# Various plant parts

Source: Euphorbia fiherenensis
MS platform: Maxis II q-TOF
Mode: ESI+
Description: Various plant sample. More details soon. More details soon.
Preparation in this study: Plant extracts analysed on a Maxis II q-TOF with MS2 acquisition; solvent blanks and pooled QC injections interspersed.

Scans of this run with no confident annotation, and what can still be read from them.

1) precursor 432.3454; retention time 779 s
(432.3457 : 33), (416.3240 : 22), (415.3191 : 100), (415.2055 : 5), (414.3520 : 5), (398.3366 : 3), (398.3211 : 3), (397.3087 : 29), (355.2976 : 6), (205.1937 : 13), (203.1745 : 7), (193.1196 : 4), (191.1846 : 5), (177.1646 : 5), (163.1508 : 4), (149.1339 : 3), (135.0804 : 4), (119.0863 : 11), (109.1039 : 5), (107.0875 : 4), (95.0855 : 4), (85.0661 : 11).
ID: Tentative composition C27H46NO3+. (p = 0.87).
Peak assignments: 85.0661 = C5H9O+; 95.0855 = C7H11+; 119.0863 = C9H11+; 205.1937 = C15H25+; 355.2976 = C25H39O+ (C2H7NO2 lost); 397.3087 = C27H41O2+ (H2O + NH3 lost); 415.3191 = C27H43O3+ (NH3 lost); 432.3457 = C27H46NO3+ precursor

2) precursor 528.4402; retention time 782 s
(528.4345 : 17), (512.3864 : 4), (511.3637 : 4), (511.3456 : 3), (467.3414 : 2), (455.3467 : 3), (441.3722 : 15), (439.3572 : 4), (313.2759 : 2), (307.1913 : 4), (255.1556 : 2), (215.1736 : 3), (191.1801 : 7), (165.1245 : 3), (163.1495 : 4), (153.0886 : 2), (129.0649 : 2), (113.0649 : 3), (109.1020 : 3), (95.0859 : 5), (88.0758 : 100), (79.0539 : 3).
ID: Low-mass fragments fit 95.0859 C7H11+, 88.0758 C4H10NO+. No formula scored well. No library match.

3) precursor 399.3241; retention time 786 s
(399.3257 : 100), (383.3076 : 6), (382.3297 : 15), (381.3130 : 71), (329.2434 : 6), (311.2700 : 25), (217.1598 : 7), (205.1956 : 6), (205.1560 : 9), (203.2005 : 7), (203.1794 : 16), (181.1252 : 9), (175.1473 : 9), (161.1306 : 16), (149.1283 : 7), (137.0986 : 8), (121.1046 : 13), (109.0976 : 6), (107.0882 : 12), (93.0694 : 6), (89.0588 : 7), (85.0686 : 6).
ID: Tentative composition C27H43O2+. (p = 0.85).
Peak assignments: 93.0694 = C7H9+; 175.1473 = C13H19+; 203.2005 = C12H27O2+ (C15H16 lost); 205.1560 = C14H21O+ (C13H22O lost); 205.1956 = C15H25+ (C12H18O2 lost); 217.1598 = C15H21O+ (C12H22O lost); 311.2700 = C23H35+ (C4H8O2 lost); 329.2434 = C22H33O2+ (C5H10 lost); 381.3130 = C27H41O+ (H2O lost); 399.3257 = C27H43O2+ precursor
Chance of each structure for C27H44O3 [M+H-H2O]+: 0.23 Tacalcitol, C=C1C(=CC=C2CCCC3(C)C2CCC3C(C)CCC(O)C(C)C)CC(O)CC1O; 0.77 something else

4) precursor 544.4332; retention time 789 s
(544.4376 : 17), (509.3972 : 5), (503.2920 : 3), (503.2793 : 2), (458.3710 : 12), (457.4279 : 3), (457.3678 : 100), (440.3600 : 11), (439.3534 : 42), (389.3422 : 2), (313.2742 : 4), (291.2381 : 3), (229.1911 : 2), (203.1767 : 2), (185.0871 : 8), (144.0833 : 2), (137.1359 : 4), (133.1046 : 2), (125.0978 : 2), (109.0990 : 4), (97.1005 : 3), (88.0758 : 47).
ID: Low-mass fragments fit 88.0758 C4H10NO+. Ranked ion formulas (unconfirmed): C29H58N3O6+ 0.12. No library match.

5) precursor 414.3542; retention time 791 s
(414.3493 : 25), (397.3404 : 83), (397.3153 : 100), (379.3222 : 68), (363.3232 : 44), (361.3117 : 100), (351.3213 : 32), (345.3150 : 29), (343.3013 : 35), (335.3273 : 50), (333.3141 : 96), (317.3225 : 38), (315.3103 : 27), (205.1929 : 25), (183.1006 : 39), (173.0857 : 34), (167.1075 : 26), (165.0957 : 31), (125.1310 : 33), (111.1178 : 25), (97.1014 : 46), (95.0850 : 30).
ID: Low-mass fragments fit 125.1310 C9H17+, 111.1178 C8H15+, 97.1014 C7H13+. Ranked ion formulas (unconfirmed): C24H48NO4+ 0.32. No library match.

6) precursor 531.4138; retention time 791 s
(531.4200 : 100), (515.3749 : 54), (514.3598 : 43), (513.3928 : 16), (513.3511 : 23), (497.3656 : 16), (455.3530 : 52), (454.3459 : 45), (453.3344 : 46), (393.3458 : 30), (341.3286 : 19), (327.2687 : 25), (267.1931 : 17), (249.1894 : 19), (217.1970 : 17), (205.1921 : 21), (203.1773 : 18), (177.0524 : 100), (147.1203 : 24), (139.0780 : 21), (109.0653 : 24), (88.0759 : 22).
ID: Tentative composition C32H55N2O4+. This ion alone may not settle the call. (p = 0.79).
Peak assignments: 88.0759 = C4H10NO+; 109.0653 = C7H9O+; 177.0524 = C10H9O3+; 205.1921 = C10H25N2O2+; 217.1970 = C16H25+; 267.1931 = C16H27O3+; 327.2687 = C23H35O+; 393.3458 = C24H45N2O2+ (C8H10O2 lost); 453.3344 = C30H45O3+ (C2H10N2O lost); 455.3530 = C30H47O3+ (C2H8N2O lost); 531.4200 = C32H55N2O4+ precursor

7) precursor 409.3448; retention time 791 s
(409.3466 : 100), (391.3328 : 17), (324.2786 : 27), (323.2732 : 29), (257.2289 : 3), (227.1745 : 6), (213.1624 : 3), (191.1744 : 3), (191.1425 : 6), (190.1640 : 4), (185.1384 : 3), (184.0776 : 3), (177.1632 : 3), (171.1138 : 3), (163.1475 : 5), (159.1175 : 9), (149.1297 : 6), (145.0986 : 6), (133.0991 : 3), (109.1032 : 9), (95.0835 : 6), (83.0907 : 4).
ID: Tentative composition C29H45O+. (p = 0.79).
Peak assignments: 95.0835 = C7H11+; 133.0991 = C10H13+; 159.1175 = C12H15+; 191.1425 = C13H19O+; 213.1624 = C16H21+ (C13H24O lost); 323.2732 = C24H35+ (C5H10O lost); 391.3328 = C29H43+ (H2O lost); 409.3466 = C29H45O+ precursor

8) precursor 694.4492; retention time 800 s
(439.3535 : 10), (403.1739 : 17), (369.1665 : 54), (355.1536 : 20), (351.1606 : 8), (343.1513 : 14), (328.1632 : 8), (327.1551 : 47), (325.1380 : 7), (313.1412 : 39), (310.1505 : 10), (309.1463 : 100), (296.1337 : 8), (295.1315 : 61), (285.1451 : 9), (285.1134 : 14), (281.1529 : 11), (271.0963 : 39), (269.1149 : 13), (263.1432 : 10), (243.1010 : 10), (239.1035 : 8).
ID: Ranked ion formulas (unconfirmed): C38H64NO10+ 0.18; C45H60NO5+ 0.10. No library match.
